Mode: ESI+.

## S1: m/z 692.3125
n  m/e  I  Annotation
1  55.055  10.8  C4H7+
2  57.034  10.3  C3H5O+
3  67.055  13.7  C5H7+
4  79.055  49.7  C6H7+
5  81.034  5.7  C5H5O+
6  81.071  16.8  C6H9+
7  83.086  9.9  C6H11+
8  91.055  26.6  C7H7+
9  93.071  14.2  C7H9+
10  95.050  5.6  C6H7O+
11  95.086  7.8  C7H11+
12  97.029  7.4  C5H5O2+
13  99.008  30.4  C4H3O3+
14  105.070  100.0  C8H9+
15  107.050  10.0  C7H7O+
16  107.086  15.5  C8H11+
17  109.029  10.9  C6H5O2+
18  119.086  7.6  C9H11+
19  121.065  5.6  C8H9O+
20  123.081  8.7  C8H11O+
21  133.065  37.8  C9H9O+
22  133.101  31.3  C10H13+
23  135.081  5.8  C9H11O+
24  151.075  46.4  C9H11O2+
25  151.112  8.2  C10H15O+
26  161.096  18.0  C11H13O+
27  179.106  8.5  C11H15O2+
28  189.091  7.7  C12H13O2+
29  225.112  9.6  C12H17O4+
30  271.118  99.8  C13H19O6+
31  272.121  6.0
32  281.139  5.6  C15H21O5+
33  299.149  85.7  C15H23O6+
34  300.154  5.2
35  495.222  76.0
36  496.225  7.8
Call: Tentative composition C31H50NO16+. Energy setting: 27.5.

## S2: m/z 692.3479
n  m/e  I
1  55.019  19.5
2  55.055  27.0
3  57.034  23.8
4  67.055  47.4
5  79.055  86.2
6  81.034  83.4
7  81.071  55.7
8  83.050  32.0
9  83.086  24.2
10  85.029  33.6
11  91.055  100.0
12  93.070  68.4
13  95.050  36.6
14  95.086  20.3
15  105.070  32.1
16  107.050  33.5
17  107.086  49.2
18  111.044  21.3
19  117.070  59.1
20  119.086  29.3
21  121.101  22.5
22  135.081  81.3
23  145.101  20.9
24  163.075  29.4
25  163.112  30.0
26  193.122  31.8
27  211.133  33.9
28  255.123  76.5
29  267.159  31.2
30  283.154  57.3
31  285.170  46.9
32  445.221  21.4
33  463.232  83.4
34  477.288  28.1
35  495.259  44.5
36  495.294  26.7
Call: Small ions: 163.112 C11H15O+, 145.101 C11H13+, 135.081 C9H11O+, 121.101 C9H13+, 119.086 C9H11+, 117.070 C9H9+, 111.044 C6H7O2+, 107.086 C8H11+, 107.050 C7H7O+, 105.070 C8H9+, 95.086 C7H11+, 95.050 C6H7O+, 93.070 C7H9+, 91.055 C7H7+, 85.029 C4H5O2+, 83.086 C6H11+, 83.050 C5H7O+, 81.071 C6H9+, 81.034 C5H5O+, 79.055 C6H7+. Energy setting: 27.5.

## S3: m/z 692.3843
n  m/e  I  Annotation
1  55.055  28.9  C4H7+
2  57.034  26.4  C3H5O+
3  67.055  56.4  C5H7+
4  79.055  80.4  C6H7+
5  81.034  86.0  C5H5O+
6  81.071  63.5  C6H9+
7  83.050  30.1  C5H7O+
8  83.086  27.2  C6H11+
9  85.029  32.3  C4H5O2+
10  91.055  100.0  C7H7+
11  93.070  65.1  C7H9+
12  95.050  58.6  C6H7O+
13  95.086  28.2  C7H11+
14  105.070  40.8  C8H9+
15  107.050  31.5  C7H7O+
16  107.086  50.7  C8H11+
17  109.065  22.9  C7H9O+
18  111.044  20.4  C6H7O2+
19  117.070  53.0  C9H9+
20  119.086  31.3  C9H11+
21  129.070  20.4  C10H9+
22  133.101  23.7  C10H13+
23  135.081  71.9  C9H11O+
24  147.117  25.4  C11H15+
25  163.075  30.0  C10H11O2+
26  163.112  27.7  C11H15O+
27  193.122  42.6  C12H17O2+
28  211.133  44.2  C12H19O3+
29  255.123  49.8  C13H19O5+
30  267.159  48.4  C15H23O4+
31  283.154  50.8  C15H23O5+
32  285.170  75.8  C15H25O5+
33  463.232  64.2
34  477.286  49.8
35  495.260  29.2
36  495.294  46.5
Call: A weak lead: MGDG 24:4;O4, C33H54O14, [M+NH4]+. Energy setting: 27.5.

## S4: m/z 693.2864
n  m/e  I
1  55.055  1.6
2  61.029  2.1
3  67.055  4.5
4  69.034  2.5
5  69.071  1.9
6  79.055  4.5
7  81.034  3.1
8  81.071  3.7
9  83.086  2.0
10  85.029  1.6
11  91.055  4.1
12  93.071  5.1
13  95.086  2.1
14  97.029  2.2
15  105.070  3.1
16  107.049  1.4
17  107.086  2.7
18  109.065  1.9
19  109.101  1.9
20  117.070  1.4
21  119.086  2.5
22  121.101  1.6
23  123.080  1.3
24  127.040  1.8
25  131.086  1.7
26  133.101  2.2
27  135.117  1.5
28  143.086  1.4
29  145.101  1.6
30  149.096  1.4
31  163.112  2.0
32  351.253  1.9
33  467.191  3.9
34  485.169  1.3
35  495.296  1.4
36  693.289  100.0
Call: Small ions: 163.112 C11H15O+, 149.096 C10H13O+, 145.101 C11H13+, 143.086 C11H11+, 135.117 C10H15+, 133.101 C10H13+, 131.086 C10H11+, 127.040 C6H7O3+, 123.080 C8H11O+, 121.101 C9H13+, 119.086 C9H11+, 117.070 C9H9+, 109.101 C8H13+, 109.065 C7H9O+, 107.086 C8H11+, 107.049 C7H7O+, 105.070 C8H9+, 97.029 C5H5O2+, 95.086 C7H11+, 91.055 C7H7+, 85.029 C4H5O2+, 83.086 C6H11+, 81.071 C6H9+, 81.034 C5H5O+. Energy setting: 27.5.

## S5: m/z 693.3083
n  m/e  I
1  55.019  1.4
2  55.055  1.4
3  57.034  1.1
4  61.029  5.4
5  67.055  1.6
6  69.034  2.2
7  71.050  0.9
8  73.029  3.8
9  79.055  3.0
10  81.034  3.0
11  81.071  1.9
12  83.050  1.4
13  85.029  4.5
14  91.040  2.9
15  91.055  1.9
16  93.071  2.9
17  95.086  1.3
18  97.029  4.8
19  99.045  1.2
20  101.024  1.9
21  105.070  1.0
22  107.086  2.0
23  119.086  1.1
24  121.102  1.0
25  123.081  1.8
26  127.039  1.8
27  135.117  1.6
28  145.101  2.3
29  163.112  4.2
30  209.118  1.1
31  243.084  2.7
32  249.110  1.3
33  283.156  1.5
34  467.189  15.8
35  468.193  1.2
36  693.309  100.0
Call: Small ions: 145.101 C11H13+, 135.117 C10H15+, 127.039 C6H7O3+, 123.081 C8H11O+, 121.102 C9H13+, 119.086 C9H11+, 107.086 C8H11+, 105.070 C8H9+, 101.024 C4H5O3+, 99.045 C5H7O2+, 97.029 C5H5O2+, 95.086 C7H11+, 93.071 C7H9+, 91.055 C7H7+, 91.040 C3H7O3+, 85.029 C4H5O2+, 83.050 C5H7O+, 81.071 C6H9+, 81.034 C5H5O+, 79.055 C6H7+, 71.050 C4H7O+. Energy setting: 27.5.

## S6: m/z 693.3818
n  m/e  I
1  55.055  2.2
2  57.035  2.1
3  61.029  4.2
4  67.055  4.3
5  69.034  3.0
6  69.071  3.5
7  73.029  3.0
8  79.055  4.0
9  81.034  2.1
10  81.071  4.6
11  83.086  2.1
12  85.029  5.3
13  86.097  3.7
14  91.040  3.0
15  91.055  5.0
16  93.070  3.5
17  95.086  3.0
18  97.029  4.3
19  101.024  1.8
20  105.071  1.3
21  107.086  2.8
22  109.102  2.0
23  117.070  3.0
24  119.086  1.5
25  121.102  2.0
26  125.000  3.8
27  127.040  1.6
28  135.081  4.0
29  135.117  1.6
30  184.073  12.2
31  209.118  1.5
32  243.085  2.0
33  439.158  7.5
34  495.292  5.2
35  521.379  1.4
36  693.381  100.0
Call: Small ions: 135.117 C10H15+, 135.081 C9H11O+, 127.040 C6H7O3+, 121.102 C9H13+, 119.086 C9H11+, 117.070 C9H9+, 109.102 C8H13+, 107.086 C8H11+, 105.071 C8H9+, 101.024 C4H5O3+, 97.029 C5H5O2+, 95.086 C7H11+, 93.070 C7H9+, 91.055 C7H7+, 91.040 C3H7O3+, 86.097 C5H12N+, 85.029 C4H5O2+, 83.086 C6H11+, 81.071 C6H9+, 81.034 C5H5O+, 79.055 C6H7+, 73.029 C3H5O2+, 69.071 C5H9+, 69.034 C4H5O+. Energy setting: 27.5.

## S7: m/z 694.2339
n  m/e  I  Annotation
1  55.055  4.9  C4H7+
2  65.039  11.4  C5H5+
3  67.055  12.7  C5H7+
4  69.034  12.1  C4H5O+
5  83.050  57.6  C5H7O+
6  85.029  19.7  C4H5O2+
7  91.055  10.0  C7H7+
8  93.034  33.9  C6H5O+
9  111.044  91.9  C6H7O2+
10  119.049  20.2  C8H7O+
11  121.029  20.8  C7H5O2+
12  129.055  48.9  C6H9O3+
13  139.039  63.8  C7H7O3+
14  147.044  40.1  C9H7O2+
15  157.050  68.8  C7H9O4+
16  175.060  100.0  C7H11O5+
17  213.091  7.0  C14H13O2+
18  273.061  30.1  C11H13O8+
19  447.114  7.7  C18H23O13+
Call: Likely formula C32H36O16 ([M+NH4]+, ion C32H40NO16+). Energy setting: 27.5.

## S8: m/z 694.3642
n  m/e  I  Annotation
1  55.019  8.5  C3H3O+
2  55.055  11.9  C4H7+
3  57.034  12.5  C3H5O+
4  67.055  16.1  C5H7+
5  69.071  7.2  C5H9+
6  79.055  28.2  C6H7+
7  81.034  74.2  C5H5O+
8  81.071  17.3  C6H9+
9  83.050  10.0  C5H7O+
10  83.086  9.2  C6H11+
11  85.029  7.9  C4H5O2+
12  91.055  31.7  C7H7+
13  93.070  20.9  C7H9+
14  95.050  14.8  C6H7O+
15  95.086  9.4  C7H11+
16  97.065  8.3  C6H9O+
17  105.070  10.8  C8H9+
18  107.050  8.7  C7H7O+
19  107.086  16.2  C8H11+
20  117.070  18.5  C9H9+
21  119.086  16.8  C9H11+
22  121.065  6.7  C8H9O+
23  135.081  18.8  C9H11O+
24  137.096  11.1  C9H13O+
25  147.081  6.6  C10H11O+
26  163.112  11.4  C11H15O+
27  165.091  10.9  C10H13O2+
28  239.128  28.5  C13H19O4+
29  255.123  9.0  C13H19O5+
30  267.159  11.8  C15H23O4+
31  283.154  25.0  C15H23O5+
32  355.190  25.0  C22H27O4+
33  429.228  28.6
34  447.238  100.0
35  448.242  12.0
36  465.247  9.1
Call: Likely formula C32H52O15 ([M+NH4]+, ion C32H56NO15+). Energy setting: 27.5.

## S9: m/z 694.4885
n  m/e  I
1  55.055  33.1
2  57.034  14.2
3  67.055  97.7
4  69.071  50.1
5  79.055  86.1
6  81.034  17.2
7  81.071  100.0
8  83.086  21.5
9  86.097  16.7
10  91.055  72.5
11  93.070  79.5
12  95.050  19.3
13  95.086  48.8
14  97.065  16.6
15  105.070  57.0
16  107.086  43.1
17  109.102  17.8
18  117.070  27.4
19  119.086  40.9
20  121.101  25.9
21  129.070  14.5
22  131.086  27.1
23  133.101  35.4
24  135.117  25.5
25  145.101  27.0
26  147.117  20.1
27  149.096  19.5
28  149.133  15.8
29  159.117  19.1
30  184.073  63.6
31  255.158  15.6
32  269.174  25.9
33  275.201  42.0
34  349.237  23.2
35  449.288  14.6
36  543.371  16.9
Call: Small ions: 159.117 C12H15+, 149.133 C11H17+, 149.096 C10H13O+, 147.117 C11H15+, 145.101 C11H13+, 135.117 C10H15+, 133.101 C10H13+, 131.086 C10H11+, 129.070 C10H9+, 121.101 C9H13+, 119.086 C9H11+, 117.070 C9H9+, 109.102 C8H13+, 107.086 C8H11+, 105.070 C8H9+, 97.065 C6H9O+, 95.086 C7H11+, 95.050 C6H7O+, 93.070 C7H9+, 91.055 C7H7+, 86.097 C5H12N+, 83.086 C6H11+, 81.071 C6H9+, 81.034 C5H5O+, 79.055 C6H7+. Energy setting: 27.5.

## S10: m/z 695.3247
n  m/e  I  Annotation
1  53.040  1.0  C4H5+
2  55.055  1.5  C4H7+
3  57.034  1.6  C3H5O+
4  61.029  3.4  C2H5O2+
5  67.055  2.0  C5H7+
6  69.034  2.5  C4H5O+
7  73.029  2.2  C3H5O2+
8  79.055  2.3  C6H7+
9  81.034  3.4  C5H5O+
10  81.071  2.7  C6H9+
11  83.050  1.4  C5H7O+
12  83.086  1.1  C6H11+
13  85.029  5.0  C4H5O2+
14  91.040  2.1  C3H7O3+
15  91.055  3.2  C7H7+
16  93.071  2.4  C7H9+
17  95.050  1.3  C6H7O+
18  95.086  1.3  C7H11+
19  97.029  4.2  C5H5O2+
20  97.065  2.5  C6H9O+
21  101.024  1.2  C4H5O3+
22  105.070  1.9  C8H9+
23  107.086  1.4  C8H11+
24  119.086  1.4  C9H11+
25  121.102  1.0  C9H13+
26  131.086  1.2  C10H11+
27  133.102  1.3  C10H13+
28  145.102  1.2  C11H13+
29  157.101  1.1  C12H13+
30  163.112  1.7  C11H15O+
31  243.085  2.5  C9H16NaO6+
32  251.126  1.1  C12H20NaO4+
33  355.155  1.3  C21H23O5+
34  467.188  4.9
35  469.203  6.2
36  695.324  100.0  C33H52NaO14+ (precursor)
Call: Tentative composition C33H52NaO14+. Energy setting: 27.5.

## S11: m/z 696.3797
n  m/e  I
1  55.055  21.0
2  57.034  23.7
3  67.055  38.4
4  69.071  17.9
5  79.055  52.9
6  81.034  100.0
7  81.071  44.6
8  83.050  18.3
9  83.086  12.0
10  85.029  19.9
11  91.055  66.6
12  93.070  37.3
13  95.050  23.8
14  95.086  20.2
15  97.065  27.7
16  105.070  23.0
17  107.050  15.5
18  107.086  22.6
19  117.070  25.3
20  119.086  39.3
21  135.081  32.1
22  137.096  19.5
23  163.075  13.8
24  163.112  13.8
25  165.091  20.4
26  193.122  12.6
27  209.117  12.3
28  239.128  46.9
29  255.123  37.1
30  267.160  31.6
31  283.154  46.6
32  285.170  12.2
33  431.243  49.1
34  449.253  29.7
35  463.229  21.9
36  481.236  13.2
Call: Small ions: 163.112 C11H15O+, 137.096 C9H13O+, 135.081 C9H11O+, 119.086 C9H11+, 117.070 C9H9+, 107.086 C8H11+, 107.050 C7H7O+, 105.070 C8H9+, 97.065 C6H9O+, 95.086 C7H11+, 95.050 C6H7O+, 93.070 C7H9+, 91.055 C7H7+, 85.029 C4H5O2+, 83.086 C6H11+, 83.050 C5H7O+, 81.071 C6H9+, 81.034 C5H5O+, 79.055 C6H7+. Energy setting: 27.5.

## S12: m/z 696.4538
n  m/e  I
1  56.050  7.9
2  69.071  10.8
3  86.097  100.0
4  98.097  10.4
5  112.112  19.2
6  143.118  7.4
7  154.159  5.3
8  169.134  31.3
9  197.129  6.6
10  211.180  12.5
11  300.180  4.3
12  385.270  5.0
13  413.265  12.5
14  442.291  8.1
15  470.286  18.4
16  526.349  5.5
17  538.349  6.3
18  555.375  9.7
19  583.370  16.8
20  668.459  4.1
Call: Small ions: 154.159 C10H20N+, 143.118 C7H15N2O+, 112.112 C7H14N+, 98.097 C6H12N+, 86.097 C5H12N+. Tentative formulas, best first: C35H62N5O9+ (score 0.22, explains 91%). Energy setting: 27.5.

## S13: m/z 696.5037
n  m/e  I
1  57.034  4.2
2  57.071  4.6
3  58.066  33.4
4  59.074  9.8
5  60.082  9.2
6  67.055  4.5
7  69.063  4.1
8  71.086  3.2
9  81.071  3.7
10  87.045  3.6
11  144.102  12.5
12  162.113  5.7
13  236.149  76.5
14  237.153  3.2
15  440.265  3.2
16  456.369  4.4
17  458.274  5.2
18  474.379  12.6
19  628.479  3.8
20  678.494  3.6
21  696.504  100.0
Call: Small ions: 162.113 C7H16NO3+, 144.102 C7H14NO2+. Energy setting: 27.5.

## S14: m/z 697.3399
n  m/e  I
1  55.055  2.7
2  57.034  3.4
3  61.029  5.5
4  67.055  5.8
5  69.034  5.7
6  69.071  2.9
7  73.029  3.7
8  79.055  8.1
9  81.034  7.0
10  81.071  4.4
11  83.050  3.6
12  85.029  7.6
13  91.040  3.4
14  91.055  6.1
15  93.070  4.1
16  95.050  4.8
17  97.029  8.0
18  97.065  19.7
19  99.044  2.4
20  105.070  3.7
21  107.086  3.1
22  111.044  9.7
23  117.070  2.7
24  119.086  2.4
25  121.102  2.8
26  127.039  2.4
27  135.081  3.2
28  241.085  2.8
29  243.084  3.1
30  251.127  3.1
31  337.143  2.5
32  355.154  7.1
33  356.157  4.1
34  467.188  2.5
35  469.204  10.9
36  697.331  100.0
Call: Small ions: 135.081 C9H11O+, 127.039 C6H7O3+, 121.102 C9H13+, 119.086 C9H11+, 117.070 C9H9+, 111.044 C6H7O2+, 107.086 C8H11+, 105.070 C8H9+, 99.044 C5H7O2+, 97.065 C6H9O+, 97.029 C5H5O2+, 95.050 C6H7O+, 93.070 C7H9+, 91.055 C7H7+, 91.040 C3H7O3+, 85.029 C4H5O2+, 83.050 C5H7O+, 81.071 C6H9+, 81.034 C5H5O+, 79.055 C6H7+, 73.029 C3H5O2+. Tentative formulas, best first: C33H54NaO14+ (score 0.22, explains 86%). Energy setting: 27.5.

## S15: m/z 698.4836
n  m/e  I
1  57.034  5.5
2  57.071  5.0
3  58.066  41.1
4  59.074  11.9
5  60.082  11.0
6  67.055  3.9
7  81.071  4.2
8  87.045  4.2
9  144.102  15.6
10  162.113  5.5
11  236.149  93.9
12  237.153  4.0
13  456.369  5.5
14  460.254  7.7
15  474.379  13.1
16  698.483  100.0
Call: Small ions: 162.113 C7H16NO3+, 144.102 C7H14NO2+. Energy setting: 27.5.

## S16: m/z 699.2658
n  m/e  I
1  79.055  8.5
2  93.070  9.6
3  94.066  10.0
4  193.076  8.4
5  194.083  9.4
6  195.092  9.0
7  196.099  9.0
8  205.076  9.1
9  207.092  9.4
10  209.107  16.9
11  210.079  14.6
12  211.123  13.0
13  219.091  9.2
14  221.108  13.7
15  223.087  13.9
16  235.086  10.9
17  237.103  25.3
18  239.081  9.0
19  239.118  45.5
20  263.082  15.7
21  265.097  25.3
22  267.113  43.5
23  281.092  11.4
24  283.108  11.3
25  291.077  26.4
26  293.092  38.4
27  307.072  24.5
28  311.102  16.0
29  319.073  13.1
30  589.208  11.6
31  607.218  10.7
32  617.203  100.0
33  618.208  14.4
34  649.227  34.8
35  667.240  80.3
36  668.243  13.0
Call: Mass differences fit CH4O to 667.240. Small ions: 94.066 C6H8N+, 93.070 C7H9+, 79.055 C6H7+. Energy setting: 27.5.

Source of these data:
Organism listed for the study: Lygodium japonicum
Acquired on: Q Exactive
Dataset: Reference metabolome of Lygodium japonicum, several tissues, redundant spectra removed
